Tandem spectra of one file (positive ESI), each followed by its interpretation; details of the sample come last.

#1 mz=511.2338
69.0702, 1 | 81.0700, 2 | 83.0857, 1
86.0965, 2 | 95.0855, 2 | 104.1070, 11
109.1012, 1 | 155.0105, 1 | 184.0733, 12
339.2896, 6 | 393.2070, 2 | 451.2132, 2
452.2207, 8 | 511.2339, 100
Neutral losses: C2H4O2 to 451.2132. By mass alone: 104.1070 C5H14NO+, 95.0855 C7H11+, 86.0965 C5H12N+. Often a marker: 104.1070 (choline); isomers are possible. RT 5.3 min.

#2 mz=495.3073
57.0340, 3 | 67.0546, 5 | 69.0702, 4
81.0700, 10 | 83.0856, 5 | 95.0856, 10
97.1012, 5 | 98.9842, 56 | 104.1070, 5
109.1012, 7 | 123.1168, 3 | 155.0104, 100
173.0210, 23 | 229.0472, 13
Likely formula C24H47O8P ([M+H]+, ion C24H48O8P+). Likely class: Glycerophospholipids. RT 5.3 min.

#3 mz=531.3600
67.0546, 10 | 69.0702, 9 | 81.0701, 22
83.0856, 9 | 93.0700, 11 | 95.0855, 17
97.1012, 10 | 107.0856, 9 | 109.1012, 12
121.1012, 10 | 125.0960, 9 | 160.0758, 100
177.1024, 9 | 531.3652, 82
Tentative formulas, best first: C31H51N2O3S+, score 0.24; C27H51N2O8+, score 0.13. By mass alone: 109.1012 C8H13+, 95.0855 C7H11+, 81.0701 C6H9+. RT 5.3 min.

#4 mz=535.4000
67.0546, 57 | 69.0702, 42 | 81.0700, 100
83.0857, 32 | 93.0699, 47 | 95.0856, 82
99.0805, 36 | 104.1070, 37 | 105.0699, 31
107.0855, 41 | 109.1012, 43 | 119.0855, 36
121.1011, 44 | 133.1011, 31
Likely formula C32H54O6 ([M+H]+, ion C32H55O6+). RT 5.3 min.
Possible structures for C32H54O6 [M+H]+ (probability): C=CC=CC(C)C1OC(=O)CCC=CC(C)C(O)CC(O)C=CC(C)C(O)C(C)CC(C)CCC(O)C1C: 21%; C=CC=CC(C)C(O)C(C)C1CCC(C)CC(C)C(O)C(C)C=CC(O)CC(O)C(C)C=CCCC(=O)O1: 3%; none of these: 76%

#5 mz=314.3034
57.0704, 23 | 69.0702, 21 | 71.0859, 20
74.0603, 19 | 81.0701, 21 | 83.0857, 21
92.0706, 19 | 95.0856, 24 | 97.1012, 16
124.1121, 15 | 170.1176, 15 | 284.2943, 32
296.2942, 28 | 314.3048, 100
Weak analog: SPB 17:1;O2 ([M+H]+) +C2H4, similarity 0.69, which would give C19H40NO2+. Tentative formulas, best first: C19H40NO2+, score 0.89. If right, neutral C19H39NO2, [M+H]+. Neutral losses: H2O to 296.2942, CH2O to 284.2943. By mass alone: 95.0856 C7H11+, 69.0702 C5H9+, 57.0704 C4H9+. RT 5.3 min.

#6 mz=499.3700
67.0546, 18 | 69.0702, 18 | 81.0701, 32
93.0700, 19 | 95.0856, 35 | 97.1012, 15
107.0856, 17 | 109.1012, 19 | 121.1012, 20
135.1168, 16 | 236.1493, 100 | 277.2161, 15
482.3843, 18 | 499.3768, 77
By mass alone: 109.1012 C8H13+, 95.0856 C7H11+, 81.0701 C6H9+. RT 5.3 min.

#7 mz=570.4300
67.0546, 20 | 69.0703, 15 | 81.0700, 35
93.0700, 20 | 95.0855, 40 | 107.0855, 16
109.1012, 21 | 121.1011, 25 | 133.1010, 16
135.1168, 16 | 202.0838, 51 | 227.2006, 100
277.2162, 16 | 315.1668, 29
By mass alone: 109.1012 C8H13+, 95.0855 C7H11+, 81.0700 C6H9+. RT 5.4 min.

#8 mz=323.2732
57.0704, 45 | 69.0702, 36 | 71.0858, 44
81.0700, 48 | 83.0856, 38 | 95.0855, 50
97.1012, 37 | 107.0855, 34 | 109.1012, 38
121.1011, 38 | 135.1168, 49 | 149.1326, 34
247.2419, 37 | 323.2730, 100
Ion formula C24H35+; adduct and structure open. A better scan would help confirm this. RT 5.4 min.

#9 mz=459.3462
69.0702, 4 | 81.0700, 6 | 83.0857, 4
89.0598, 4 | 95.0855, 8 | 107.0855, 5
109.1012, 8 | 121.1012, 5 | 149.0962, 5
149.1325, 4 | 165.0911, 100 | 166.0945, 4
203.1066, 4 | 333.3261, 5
Likely formula C29H46O4 ([M+H]+, ion C29H47O4+). A better scan would help confirm this. RT 5.4 min.

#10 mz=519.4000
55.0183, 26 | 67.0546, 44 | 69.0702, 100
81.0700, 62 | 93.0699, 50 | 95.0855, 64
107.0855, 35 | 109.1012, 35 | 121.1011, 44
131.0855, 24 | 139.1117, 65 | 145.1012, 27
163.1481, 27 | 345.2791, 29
Likely formula C32H54O5 ([M+H]+, ion C32H55O5+). RT 5.4 min.

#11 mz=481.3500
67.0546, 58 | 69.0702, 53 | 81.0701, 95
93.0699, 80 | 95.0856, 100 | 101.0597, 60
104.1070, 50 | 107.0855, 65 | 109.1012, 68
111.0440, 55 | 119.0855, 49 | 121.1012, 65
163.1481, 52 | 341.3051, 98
Best ion formula, uncertain: C28H49O6+. RT 5.4 min.

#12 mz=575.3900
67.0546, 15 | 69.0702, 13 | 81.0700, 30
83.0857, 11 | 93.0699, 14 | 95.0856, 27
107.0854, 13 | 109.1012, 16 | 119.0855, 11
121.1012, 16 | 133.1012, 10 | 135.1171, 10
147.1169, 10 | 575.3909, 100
Tentative formulas, best first: C29H55N2O9+, score 0.29. By mass alone: 109.1012 C8H13+, 95.0856 C7H11+, 81.0700 C6H9+. RT 5.5 min.

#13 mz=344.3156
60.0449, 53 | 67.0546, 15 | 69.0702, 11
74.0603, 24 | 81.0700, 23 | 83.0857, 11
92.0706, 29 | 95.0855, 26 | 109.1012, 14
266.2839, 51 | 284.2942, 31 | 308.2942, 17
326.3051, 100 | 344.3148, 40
Probably Cer 20:0;O2, C20H41NO3, as [M+H]+. RT 5.5 min.

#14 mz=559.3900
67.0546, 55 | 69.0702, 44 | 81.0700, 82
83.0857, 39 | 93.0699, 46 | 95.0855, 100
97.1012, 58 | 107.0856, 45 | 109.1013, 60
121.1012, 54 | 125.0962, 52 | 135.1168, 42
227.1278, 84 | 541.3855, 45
By mass alone: 109.1013 C8H13+, 95.0855 C7H11+, 81.0700 C6H9+. RT 5.5 min.

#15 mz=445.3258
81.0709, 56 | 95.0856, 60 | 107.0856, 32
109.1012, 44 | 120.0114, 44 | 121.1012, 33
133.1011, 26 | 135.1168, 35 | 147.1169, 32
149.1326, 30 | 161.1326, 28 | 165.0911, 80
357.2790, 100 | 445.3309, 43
By mass alone: 109.1012 C8H13+, 95.0856 C7H11+, 81.0709 C6H9+. RT 5.5 min.

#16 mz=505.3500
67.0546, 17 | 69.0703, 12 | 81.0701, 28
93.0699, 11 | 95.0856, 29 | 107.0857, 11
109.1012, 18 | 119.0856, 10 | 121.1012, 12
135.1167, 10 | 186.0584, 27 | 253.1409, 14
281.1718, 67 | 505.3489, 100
Likely formula C28H50O6 ([M+Na]+, ion C28H50NaO6+). RT 5.5 min.

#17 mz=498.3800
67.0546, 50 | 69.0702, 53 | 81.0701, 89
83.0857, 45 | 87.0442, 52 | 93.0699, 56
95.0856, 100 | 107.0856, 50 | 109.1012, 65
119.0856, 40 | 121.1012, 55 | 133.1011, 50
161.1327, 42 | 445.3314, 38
Tentative formulas, best first: C28H52NO6+, score 0.36. By mass alone: 109.1012 C8H13+, 95.0856 C7H11+, 81.0701 C6H9+. RT 5.5 min.

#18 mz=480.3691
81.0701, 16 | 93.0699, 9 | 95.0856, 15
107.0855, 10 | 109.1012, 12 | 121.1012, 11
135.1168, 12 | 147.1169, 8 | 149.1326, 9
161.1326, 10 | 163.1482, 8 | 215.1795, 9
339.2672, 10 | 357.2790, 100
Best ion formula, uncertain: C28H50NO5+. Some main peaks are unassigned, so the spectrum may be mixed. RT 5.5 min.

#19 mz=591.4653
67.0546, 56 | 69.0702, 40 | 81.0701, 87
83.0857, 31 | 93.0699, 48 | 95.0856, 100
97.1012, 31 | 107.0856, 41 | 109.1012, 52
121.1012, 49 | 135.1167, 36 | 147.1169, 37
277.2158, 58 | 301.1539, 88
By mass alone: 95.0856 C7H11+, 81.0701 C6H9+, 67.0546 C5H7+. RT 5.6 min.

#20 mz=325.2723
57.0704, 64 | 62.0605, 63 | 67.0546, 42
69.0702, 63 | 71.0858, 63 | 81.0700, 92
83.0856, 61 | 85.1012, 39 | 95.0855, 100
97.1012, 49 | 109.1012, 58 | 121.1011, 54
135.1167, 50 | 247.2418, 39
Best ion formula, uncertain: C20H37O3+. A better scan would help confirm this. RT 5.6 min.

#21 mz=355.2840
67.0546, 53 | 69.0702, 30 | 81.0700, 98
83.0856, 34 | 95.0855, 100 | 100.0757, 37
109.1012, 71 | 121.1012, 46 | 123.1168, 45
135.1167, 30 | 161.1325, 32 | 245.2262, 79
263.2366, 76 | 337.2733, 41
Likely formula C21H38O4 ([M+H]+, ion C21H39O4+). RT 5.6 min.

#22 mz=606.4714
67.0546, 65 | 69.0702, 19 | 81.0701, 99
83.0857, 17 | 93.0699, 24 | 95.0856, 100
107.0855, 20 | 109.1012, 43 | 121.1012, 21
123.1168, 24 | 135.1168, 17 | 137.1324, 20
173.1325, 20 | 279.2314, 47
Tentatively the lipid FA 18:3;O (C18H30O3, [2M+NH4]+). This ion alone may not settle the call. RT 5.6 min.

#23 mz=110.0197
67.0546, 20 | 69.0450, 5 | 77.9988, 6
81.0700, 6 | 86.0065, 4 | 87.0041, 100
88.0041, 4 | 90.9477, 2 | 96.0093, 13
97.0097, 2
Probably not a sample metabolite as such: magnesium adduct ion, MgC2H4N3O+. A better scan would help confirm this. RT 5.6 min.

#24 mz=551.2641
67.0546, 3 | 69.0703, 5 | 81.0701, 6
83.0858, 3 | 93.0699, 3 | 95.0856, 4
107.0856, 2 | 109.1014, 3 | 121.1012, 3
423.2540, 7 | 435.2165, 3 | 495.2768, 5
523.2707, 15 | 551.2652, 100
Tentative formulas, best first: C32H39O8+, score 0.36. Neutral losses: CO to 523.2707. By mass alone: 95.0856 C7H11+, 81.0701 C6H9+, 69.0703 C5H9+. RT 5.7 min.

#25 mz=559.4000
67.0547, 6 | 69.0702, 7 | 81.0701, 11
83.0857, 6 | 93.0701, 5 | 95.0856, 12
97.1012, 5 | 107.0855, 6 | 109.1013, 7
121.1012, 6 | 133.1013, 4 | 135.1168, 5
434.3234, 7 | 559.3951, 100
Best ion formula, uncertain: C32H56NaO6+. RT 5.7 min.

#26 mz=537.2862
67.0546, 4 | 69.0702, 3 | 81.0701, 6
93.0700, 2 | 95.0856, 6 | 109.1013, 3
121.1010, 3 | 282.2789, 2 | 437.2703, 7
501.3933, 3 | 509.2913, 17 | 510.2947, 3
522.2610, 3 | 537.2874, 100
Likely formula C33H36N4O3 ([M+H]+, ion C33H37N4O3+). RT 5.7 min.

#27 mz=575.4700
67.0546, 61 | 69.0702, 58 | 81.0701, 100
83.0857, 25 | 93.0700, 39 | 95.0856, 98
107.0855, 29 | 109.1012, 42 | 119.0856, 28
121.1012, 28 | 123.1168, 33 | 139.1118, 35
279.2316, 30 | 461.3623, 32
Best ion formula, uncertain: C36H63O5+. RT 5.7 min.

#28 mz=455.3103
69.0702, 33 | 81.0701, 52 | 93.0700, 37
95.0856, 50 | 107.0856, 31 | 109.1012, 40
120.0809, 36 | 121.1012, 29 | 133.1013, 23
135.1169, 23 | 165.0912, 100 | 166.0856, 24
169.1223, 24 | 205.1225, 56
Tentative formulas, best first: C24H43N2O6+, score 0.21. By mass alone: 109.1012 C8H13+, 95.0856 C7H11+, 81.0701 C6H9+. RT 5.7 min.

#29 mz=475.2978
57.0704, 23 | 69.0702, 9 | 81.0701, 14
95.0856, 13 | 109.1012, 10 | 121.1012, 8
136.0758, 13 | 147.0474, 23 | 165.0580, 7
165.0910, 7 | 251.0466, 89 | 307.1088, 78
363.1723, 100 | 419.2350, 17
Likely formula C28H43O4P ([M+H]+, ion C28H44O4P+). A better scan would help confirm this. RT 5.7 min.
Possible structures for C28H43O4P [M+H]+ (probability): bis(2,4-ditert-butylphenyl) hydrogen phosphate, CC(C)(C)c1ccc(OP(=O)(O)Oc2ccc(C(C)(C)C)cc2C(C)(C)C)c(C(C)(C)C)c1: 30%; bis(2,6-ditert-butylphenyl) hydrogen phosphate, CC(C)(C)c1cccc(C(C)(C)C)c1OP(=O)(O)Oc1c(C(C)(C)C)cccc1C(C)(C)C: 6%; CC(C)(C)CC(C)(C)c1ccc(OP(=O)(O)Oc2ccc(C(C)(C)CC(C)(C)C)cc2)cc1: 3%; bis(3,5-ditert-butylphenyl) hydrogen phosphate, CC(C)(C)c1cc(OP(=O)(O)Oc2cc(C(C)(C)C)cc(C(C)(C)C)c2)cc(C(C)(C)C)c1: 3%; none of these: 58%

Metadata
Species: Homo sapiens
Instrument: Q Exactive
Clinical group: healthy
Extract: ethanol-water (9:1)
Method: C18 positive ESI, Q Exactive
Material: feces
Study: Amerindians UrbanizationGradient
Tags: feces, urine, skin, urban
Accession: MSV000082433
